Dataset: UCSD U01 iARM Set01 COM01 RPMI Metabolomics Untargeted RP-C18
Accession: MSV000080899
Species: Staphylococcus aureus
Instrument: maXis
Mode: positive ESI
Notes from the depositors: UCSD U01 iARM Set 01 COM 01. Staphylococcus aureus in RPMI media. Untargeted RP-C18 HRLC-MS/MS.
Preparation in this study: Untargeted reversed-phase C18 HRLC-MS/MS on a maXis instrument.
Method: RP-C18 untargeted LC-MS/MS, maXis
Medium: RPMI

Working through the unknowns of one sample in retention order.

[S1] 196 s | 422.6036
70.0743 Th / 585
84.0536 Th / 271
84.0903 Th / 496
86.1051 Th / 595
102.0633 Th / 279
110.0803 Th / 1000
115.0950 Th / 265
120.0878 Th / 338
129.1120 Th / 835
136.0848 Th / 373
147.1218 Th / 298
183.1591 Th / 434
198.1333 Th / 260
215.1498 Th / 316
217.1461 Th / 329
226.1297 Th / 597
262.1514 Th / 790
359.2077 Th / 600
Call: No confident match or formula.

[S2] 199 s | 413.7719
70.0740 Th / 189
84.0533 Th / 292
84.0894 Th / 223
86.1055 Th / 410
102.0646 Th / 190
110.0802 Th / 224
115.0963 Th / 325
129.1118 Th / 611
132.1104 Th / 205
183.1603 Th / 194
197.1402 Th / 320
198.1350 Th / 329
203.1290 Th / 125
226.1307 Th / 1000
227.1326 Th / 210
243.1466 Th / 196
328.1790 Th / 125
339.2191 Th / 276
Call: No annotation.

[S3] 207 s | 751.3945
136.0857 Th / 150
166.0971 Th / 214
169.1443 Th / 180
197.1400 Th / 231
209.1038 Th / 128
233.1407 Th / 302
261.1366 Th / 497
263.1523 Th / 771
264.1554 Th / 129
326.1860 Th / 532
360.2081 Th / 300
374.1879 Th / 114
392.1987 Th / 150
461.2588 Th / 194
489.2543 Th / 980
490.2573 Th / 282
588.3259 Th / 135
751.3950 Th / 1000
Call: Unassigned.

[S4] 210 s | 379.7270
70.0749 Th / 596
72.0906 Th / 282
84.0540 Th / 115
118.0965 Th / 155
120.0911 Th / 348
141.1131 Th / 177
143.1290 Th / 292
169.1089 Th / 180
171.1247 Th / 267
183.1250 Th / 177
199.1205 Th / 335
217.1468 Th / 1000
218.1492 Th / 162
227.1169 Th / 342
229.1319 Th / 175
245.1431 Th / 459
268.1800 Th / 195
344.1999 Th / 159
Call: No annotation.

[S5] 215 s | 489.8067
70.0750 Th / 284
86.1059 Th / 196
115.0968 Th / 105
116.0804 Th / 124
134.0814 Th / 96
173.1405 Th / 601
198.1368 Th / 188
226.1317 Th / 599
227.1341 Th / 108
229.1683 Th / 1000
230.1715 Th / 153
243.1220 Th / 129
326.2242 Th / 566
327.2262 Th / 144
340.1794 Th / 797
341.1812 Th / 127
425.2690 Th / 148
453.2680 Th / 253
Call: Unknown.

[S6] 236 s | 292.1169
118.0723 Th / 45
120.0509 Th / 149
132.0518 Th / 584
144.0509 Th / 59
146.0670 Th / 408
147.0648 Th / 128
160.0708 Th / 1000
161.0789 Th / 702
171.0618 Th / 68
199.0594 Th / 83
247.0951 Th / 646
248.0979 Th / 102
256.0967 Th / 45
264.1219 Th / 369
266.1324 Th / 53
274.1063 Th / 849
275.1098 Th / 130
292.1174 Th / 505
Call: Losses from the precursor: H2O to 274.1063, CO to 264.1219, CH3NO to 247.0951.

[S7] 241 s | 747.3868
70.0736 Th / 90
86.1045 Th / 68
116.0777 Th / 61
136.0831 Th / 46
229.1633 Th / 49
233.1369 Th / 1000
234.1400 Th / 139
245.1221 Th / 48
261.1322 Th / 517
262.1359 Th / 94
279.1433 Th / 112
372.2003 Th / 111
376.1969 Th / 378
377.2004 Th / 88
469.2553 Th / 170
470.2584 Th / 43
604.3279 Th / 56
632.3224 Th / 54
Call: No annotation.

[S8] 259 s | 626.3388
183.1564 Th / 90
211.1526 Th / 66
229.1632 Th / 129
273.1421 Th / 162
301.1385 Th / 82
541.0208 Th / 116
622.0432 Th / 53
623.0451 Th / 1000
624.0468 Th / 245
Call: Best ion formula, uncertain: C31H44N7O7+. A better scan would help confirm this. Much of the strong signal is not assigned to this ion.

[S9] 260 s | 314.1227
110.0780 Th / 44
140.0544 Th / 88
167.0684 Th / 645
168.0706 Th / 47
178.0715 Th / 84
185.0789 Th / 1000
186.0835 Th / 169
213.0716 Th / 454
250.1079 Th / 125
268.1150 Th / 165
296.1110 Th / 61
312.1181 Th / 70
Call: Losses from the precursor: CH2O2 to 268.1150, CH2O2 + H2O to 250.1079, C5H7NO3 to 185.0789.

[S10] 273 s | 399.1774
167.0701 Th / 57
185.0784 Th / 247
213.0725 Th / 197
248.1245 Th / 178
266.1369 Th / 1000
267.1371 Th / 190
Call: Tentative formulas, best first: C18H27N2O8+ (94% of fragment height). Losses from the precursor: C5H8O4 to 267.1371.

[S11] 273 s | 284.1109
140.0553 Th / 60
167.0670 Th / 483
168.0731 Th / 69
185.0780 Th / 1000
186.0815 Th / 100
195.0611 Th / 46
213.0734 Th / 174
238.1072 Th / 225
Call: Tentative formulas, best first: C11H19NNaO6+ (77% of fragment height).

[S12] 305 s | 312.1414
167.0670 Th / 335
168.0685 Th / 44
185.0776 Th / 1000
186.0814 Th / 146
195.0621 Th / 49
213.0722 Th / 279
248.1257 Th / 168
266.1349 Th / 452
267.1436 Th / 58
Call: Losses from the precursor: CH2O2 to 266.1349, CH2O2 + H2O to 248.1257.

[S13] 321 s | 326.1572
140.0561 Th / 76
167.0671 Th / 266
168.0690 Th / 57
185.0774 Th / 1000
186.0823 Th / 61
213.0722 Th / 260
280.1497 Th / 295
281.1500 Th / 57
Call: Tentative formulas, best first: C11H24N3O8+ (93% of fragment height). Losses from the precursor: CH2O2 to 280.1497.

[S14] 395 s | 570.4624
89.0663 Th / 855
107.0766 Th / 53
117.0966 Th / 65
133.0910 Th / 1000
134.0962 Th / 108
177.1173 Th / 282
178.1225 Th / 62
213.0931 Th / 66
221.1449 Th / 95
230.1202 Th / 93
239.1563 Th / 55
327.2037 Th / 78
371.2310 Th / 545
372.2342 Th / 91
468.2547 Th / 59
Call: Best ion formula, uncertain: C29H64NO9+. A better scan would help confirm this. Much of the strong signal is not assigned to this ion.

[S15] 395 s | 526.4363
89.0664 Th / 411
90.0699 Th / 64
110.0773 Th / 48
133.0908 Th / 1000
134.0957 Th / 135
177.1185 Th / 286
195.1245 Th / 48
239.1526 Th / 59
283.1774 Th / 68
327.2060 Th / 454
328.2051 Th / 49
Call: Best ion formula, uncertain: C27H60NO8+. This spectrum alone may not be enough to confirm it. Much of the strong signal is not assigned to this ion.

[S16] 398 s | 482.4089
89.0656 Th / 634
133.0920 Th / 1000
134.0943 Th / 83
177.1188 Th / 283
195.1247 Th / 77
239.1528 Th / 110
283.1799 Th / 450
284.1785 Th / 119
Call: Ion formula C25H56NO7+; adduct and structure open. A better scan would help confirm this. Much of the strong signal is not assigned to this ion.

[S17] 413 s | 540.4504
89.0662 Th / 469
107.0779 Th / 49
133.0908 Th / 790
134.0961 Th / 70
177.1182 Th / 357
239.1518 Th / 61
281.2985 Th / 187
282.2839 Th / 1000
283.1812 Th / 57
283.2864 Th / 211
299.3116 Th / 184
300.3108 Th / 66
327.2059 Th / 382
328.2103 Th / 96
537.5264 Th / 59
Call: Best ion formula, uncertain: C28H62NO8+. Much of the strong signal is not assigned to this ion.

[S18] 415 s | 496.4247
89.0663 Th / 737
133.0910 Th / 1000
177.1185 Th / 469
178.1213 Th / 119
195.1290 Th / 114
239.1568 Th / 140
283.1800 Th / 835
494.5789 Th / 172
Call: Best ion formula, uncertain: C26H58NO7+. A better scan would help confirm this. Much of the strong signal is not assigned to this ion.

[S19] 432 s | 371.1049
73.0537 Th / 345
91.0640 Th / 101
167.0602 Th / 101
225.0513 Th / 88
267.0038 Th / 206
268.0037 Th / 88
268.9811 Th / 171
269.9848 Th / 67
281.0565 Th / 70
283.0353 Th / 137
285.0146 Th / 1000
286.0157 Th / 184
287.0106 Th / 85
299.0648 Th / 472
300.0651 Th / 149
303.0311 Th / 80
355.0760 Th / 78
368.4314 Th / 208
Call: Likely siloxane background ion. A better scan would help confirm this.

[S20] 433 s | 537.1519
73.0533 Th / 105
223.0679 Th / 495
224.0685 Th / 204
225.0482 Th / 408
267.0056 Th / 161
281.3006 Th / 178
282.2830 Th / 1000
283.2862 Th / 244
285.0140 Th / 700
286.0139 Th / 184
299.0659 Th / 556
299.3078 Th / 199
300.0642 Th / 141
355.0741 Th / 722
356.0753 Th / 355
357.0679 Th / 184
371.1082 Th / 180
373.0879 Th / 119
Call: Likely siloxane background ion. A better scan would help confirm this.

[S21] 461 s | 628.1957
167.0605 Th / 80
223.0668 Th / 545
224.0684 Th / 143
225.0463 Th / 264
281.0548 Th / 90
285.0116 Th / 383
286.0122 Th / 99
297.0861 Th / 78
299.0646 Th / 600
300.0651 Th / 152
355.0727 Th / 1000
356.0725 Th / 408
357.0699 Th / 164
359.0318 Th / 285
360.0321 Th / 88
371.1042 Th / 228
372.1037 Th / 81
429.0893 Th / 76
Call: Likely siloxane background ion.

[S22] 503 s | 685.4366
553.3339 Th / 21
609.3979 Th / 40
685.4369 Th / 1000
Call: Best ion formula, uncertain: C42H63NaO4P+. This ion alone may not settle the call.

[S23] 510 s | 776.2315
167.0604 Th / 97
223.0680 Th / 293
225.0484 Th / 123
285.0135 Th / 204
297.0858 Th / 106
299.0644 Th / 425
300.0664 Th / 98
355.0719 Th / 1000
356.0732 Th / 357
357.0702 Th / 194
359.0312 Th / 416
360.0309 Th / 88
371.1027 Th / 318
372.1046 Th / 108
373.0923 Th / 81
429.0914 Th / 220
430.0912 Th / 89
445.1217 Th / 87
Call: Likely siloxane background ion.

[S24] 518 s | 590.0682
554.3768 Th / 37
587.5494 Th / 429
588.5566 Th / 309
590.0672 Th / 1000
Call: Likely inorganic or metal-containing ion. A better scan would help confirm this.

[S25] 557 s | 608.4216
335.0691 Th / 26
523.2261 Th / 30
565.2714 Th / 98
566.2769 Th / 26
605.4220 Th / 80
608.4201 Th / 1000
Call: Best ion formula, uncertain: C36H60NNaO3P+. This ion alone may not settle the call.
